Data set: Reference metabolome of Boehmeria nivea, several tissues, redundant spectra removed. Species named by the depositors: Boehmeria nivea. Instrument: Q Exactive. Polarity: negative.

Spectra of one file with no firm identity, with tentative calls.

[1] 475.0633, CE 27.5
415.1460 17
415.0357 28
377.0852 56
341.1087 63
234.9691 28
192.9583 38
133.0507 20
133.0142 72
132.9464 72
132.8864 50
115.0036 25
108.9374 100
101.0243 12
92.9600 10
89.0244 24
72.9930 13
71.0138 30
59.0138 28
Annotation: Small ions: 115.0036 C4H3O4-, 101.0243 C4H5O3-, 89.0244 C3H5O3-, 72.9930 C2HO3-, 71.0138 C3H3O2-, 59.0138 C2H3O2-. Possible markers: 89.0244 (lactate).

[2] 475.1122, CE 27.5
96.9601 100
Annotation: Tentative formulas, best first: C21H23N4O5S2- (100% of fragment height).

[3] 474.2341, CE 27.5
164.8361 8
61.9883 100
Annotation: Tentative formulas, best first: C22H36NO10- (66% of fragment height).

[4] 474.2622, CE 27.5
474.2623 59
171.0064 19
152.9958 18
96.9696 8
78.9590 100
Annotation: Tentatively GP-NAE 18:3, CCC=CCC=CCC=CCCCCCCCC(=O)NCCOP(=O)(O)OCC(O)CO or a related isomer (C23H42NO7P, [M-H]-).
Chance of each structure for C23H42NO7P [M-H]-: GP-NAE 18:3, CCC=CCC=CCC=CCCCCCCCC(=O)NCCOP(=O)(O)OCC(O)CO, p=58%; CCC=CCC=CCC=CCCCCCCCC(=O)C(CN)OP(=O)(O)OCC(O)CO, p=6%; something else, p=36%
Annotated peaks: 474.2623 = C23H41NO7P- precursor; 171.0064 = C3H8O6P-; 152.9958 = C3H6O5P-; 96.9696 = H2O4P-; 78.9590 = O3P-

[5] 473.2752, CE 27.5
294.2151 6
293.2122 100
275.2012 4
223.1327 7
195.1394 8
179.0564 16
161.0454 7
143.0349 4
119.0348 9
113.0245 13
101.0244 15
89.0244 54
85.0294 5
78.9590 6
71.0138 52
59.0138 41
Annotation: Likely formula C24H42O9 ([M-H]-, ion C24H41O9-). Class: Fatty Acyls.
Annotated peaks: 293.2122 = C18H29O3-; 195.1394 = C12H19O2-; 179.0564 = C6H11O6-; 161.0454 = C6H9O5-; 143.0349 = C6H7O4-; 119.0348 = C4H7O4-; 113.0245 = C5H5O3-; 101.0244 = C4H5O3-; 89.0244 = C3H5O3-; 85.0294 = C4H5O2-; 71.0138 = C3H3O2-; 59.0138 = C2H3O2-

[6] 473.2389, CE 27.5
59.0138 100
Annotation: Tentative composition C23H37O10-.
Annotated peaks: 59.0138 = C2H3O2-

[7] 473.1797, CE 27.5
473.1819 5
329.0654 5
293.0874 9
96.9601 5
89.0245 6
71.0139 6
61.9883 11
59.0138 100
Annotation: Small ions: 89.0245 C3H5O3-, 71.0139 C3H3O2-, 59.0138 C2H3O2-.

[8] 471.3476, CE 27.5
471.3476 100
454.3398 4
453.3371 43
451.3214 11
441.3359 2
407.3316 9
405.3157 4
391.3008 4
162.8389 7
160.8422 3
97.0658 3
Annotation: The ion is C30H47O4-.

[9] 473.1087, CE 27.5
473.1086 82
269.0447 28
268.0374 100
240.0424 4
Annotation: The ion is C23H21O11-.

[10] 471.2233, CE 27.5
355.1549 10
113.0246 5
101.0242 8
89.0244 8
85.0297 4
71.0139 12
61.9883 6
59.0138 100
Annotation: Small ions: 113.0246 C5H5O3-, 101.0242 C4H5O3-, 89.0244 C3H5O3-, 71.0139 C3H3O2-, 59.0138 C2H3O2-.

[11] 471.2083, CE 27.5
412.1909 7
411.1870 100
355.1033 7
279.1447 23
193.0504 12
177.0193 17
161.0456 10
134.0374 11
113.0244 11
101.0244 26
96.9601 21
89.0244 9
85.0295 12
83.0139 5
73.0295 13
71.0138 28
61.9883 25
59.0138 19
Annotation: The ion is C19H35O13-.

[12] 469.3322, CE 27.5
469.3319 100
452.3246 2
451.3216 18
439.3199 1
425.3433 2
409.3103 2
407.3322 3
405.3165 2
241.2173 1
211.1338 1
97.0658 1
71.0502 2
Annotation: The ion is C30H45O4-.

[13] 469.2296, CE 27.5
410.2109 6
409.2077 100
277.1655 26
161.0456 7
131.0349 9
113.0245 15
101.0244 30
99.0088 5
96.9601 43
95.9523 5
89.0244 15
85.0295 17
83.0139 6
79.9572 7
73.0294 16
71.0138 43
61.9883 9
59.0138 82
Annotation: Likely formula C18H34O10 ([M+CH3COO]-, ion C20H37O12-). Class: Fatty Acyls.
Annotated peaks: 161.0456 = C6H9O5-; 131.0349 = C5H7O4-; 113.0245 = C5H5O3-; 101.0244 = C4H5O3-; 99.0088 = C4H3O3-; 89.0244 = C3H5O3-; 85.0295 = C4H5O2-; 83.0139 = C4H3O2-; 73.0294 = C3H5O2-; 71.0138 = C3H3O2-; 59.0138 = C2H3O2-

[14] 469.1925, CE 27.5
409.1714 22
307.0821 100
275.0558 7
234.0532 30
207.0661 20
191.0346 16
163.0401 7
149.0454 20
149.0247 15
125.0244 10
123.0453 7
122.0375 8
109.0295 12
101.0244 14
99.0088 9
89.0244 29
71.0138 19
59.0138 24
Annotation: The ion is C19H33O13-.
Annotated peaks: 409.1714 = C17H29O11- (loss of C2H4O2); 234.0532 = C12H10O5-•; 207.0661 = C11H11O4-; 191.0346 = C10H7O4-; 163.0401 = C9H7O3-; 149.0454 = C5H9O5-; 149.0247 = C8H5O3-; 125.0244 = C6H5O3-; 123.0453 = C7H7O2-; 109.0295 = C6H5O2-; 101.0244 = C4H5O3-; 99.0088 = C4H3O3-; 89.0244 = C3H5O3-; 71.0138 = C3H3O2-; 59.0138 = C2H3O2-

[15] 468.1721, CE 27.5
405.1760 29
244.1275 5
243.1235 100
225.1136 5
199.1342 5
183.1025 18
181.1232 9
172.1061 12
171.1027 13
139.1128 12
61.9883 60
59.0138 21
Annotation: Small ions: 139.1128 C9H15O-, 59.0138 C2H3O2-.

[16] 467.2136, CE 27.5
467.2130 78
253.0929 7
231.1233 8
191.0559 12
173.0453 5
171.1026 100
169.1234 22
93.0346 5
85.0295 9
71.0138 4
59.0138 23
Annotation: Tentatively the lipid MGMG 11:1;O3 (C20H36O12, [M-H]-).
Annotated peaks: 467.2130 = C20H35O12- precursor; 253.0929 = C9H17O8-; 191.0559 = C7H11O6-; 173.0453 = C7H9O5-; 171.1026 = C9H15O3-; 169.1234 = C10H17O2-; 93.0346 = C6H5O-; 85.0295 = C4H5O2-; 71.0138 = C3H3O2-; 59.0138 = C2H3O2-

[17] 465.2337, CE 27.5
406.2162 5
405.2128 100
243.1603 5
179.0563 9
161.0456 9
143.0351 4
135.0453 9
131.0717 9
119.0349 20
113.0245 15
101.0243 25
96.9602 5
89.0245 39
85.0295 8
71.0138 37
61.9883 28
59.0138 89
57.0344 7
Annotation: The ion is C21H37O11-.
Annotated peaks: 243.1603 = C13H23O4-; 179.0563 = C6H11O6-; 161.0456 = C6H9O5-; 143.0351 = C6H7O4-; 135.0453 = C8H7O2-; 131.0717 = C6H11O3-; 119.0349 = C4H7O4-; 113.0245 = C5H5O3-; 101.0243 = C4H5O3-; 89.0245 = C3H5O3-; 85.0295 = C4H5O2-; 71.0138 = C3H3O2-; 59.0138 = C2H3O2-; 57.0344 = C3H5O-

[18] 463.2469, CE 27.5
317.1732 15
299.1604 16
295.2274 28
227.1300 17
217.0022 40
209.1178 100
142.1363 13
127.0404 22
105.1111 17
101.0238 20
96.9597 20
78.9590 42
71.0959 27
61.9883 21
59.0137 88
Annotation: Small ions: 127.0404 C6H7O3-, 59.0137 C2H3O2-.

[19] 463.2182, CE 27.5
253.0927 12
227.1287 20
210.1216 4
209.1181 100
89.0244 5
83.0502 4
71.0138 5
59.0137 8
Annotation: Likely formula C21H36O11 ([M-H]-, ion C21H35O11-).
Annotated peaks: 253.0927 = C9H17O8-; 227.1287 = C12H19O4-; 209.1181 = C12H17O3-; 89.0244 = C3H5O3-; 83.0502 = C5H7O-; 71.0138 = C3H3O2-; 59.0137 = C2H3O2-

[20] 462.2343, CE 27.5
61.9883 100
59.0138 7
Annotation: Small ions: 59.0138 C2H3O2-. Tentative formulas, best first: C21H36NO10- (80% of fragment height).

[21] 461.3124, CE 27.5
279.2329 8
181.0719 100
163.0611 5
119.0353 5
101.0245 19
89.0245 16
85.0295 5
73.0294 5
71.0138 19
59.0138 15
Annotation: Tentative composition C24H45O8-.
Annotated peaks: 279.2329 = C18H31O2-; 181.0719 = C6H13O6-; 163.0611 = C6H11O5-; 119.0353 = C4H7O4-; 101.0245 = C4H5O3-; 89.0245 = C3H5O3-; 85.0295 = C4H5O2-; 73.0294 = C3H5O2-; 71.0138 = C3H3O2-; 59.0138 = C2H3O2-

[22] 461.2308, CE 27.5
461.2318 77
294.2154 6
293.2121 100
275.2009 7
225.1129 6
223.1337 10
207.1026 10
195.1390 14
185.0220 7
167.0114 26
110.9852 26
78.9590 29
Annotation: The ion is C22H38O8P-.

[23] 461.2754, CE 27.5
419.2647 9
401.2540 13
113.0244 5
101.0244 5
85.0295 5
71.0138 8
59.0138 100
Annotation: Tentative composition C23H41O9-.
Annotated peaks: 113.0244 = C5H5O3-; 101.0244 = C4H5O3-; 85.0295 = C4H5O2-; 71.0138 = C3H3O2-; 59.0138 = C2H3O2-

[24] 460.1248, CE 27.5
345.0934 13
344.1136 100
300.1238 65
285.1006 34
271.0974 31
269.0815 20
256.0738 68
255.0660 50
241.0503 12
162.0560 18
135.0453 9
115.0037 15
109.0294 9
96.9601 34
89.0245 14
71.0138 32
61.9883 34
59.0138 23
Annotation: The ion is C22H22NO10-.

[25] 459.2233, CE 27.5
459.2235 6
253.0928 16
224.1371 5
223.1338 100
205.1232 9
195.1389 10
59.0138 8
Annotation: Likely formula C22H36O10 ([M-H]-, ion C22H35O10-).
Annotated peaks: 459.2235 = C22H35O10- precursor; 253.0928 = C9H17O8-; 223.1338 = C13H19O3-; 205.1232 = C13H17O2-; 195.1389 = C12H19O2-; 59.0138 = C2H3O2-
